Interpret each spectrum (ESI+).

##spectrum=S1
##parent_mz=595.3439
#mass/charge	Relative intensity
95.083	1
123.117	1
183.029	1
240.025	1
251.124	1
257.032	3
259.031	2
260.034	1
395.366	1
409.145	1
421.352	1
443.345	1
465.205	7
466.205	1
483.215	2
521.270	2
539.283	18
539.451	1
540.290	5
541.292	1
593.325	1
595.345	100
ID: Precursor loses C4H8 to 539.283. By mass alone: 123.117 C9H15+. RT 9.2 min.

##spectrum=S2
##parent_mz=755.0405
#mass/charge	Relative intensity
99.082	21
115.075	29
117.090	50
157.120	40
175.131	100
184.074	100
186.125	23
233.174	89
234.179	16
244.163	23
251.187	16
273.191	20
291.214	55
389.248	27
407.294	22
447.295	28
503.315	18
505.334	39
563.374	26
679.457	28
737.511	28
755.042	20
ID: By mass alone: 115.075 C6H11O2+. RT 9.5 min.

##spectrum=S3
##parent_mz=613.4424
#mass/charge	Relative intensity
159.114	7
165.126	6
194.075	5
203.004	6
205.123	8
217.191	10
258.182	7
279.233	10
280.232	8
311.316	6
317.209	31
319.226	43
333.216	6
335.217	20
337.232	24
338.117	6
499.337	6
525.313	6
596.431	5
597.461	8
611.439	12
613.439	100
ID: Ion formula probably C36H62NaO6+. RT 9.2 min.

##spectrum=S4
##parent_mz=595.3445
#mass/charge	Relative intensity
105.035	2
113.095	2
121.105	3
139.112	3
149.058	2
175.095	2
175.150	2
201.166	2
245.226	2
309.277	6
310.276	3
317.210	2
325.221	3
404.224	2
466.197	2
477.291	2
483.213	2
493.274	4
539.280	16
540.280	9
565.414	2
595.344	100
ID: By mass alone: 139.112 C9H15O+. RT 9.3 min.

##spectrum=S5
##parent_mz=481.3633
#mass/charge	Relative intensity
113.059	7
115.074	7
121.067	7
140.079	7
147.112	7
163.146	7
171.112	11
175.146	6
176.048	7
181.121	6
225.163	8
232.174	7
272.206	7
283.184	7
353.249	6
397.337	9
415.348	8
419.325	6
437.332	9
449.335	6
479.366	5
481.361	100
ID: Ion formula probably C30H50NaO3+. This ion alone may not settle the call. RT 9.4 min.

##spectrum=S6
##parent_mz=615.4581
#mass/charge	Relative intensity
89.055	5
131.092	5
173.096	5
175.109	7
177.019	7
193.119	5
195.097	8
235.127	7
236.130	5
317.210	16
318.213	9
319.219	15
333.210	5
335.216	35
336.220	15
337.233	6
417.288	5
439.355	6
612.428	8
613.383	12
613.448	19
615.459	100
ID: Ion formula probably C36H64NaO6+. This scan alone may not settle the call. RT 9.6 min.

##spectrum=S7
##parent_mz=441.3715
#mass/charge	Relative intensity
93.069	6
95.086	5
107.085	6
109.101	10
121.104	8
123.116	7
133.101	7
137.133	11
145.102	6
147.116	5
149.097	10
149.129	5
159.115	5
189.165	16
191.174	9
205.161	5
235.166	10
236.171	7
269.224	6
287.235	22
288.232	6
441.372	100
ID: Composition C30H49O2+; not identified further. RT 9.4 min.

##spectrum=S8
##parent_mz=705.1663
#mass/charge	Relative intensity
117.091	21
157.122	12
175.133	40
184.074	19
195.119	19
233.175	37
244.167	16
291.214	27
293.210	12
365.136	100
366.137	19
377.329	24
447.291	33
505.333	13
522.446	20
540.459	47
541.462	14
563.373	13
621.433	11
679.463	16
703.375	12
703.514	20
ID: By mass alone: 157.122 C9H17O2+, 117.091 C6H13O2+. RT 9.3 min.

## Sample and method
Sample origin: Homo sapiens
Mass spectrometer: maXis
Study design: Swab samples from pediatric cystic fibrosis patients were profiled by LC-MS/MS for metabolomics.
Method: maXis LC-MS/MS
Clinical group: pediatric cystic fibrosis
Data set: Pediatric CF samples
